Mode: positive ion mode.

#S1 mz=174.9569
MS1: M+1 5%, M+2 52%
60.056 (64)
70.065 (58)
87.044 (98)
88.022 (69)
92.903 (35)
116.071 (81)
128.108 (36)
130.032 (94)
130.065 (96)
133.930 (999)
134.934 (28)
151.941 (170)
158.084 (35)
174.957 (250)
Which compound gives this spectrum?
Likely inorganic or metal-containing ion. This scan alone may not settle the call. It comes off at 4.1 min. CE 30.

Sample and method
Sample origin: Lacticaseibacillus casei
Instrument: Thermo Orbitrap Exploris 120
Dose: 1.5 mM
Genotype: evolved strain
Material: bacterial cells
Treatment: hydrogen peroxide oxidative stress
Medium: MRS
Time: 2 hours
Method: positive ion mode, reversed phase
Project: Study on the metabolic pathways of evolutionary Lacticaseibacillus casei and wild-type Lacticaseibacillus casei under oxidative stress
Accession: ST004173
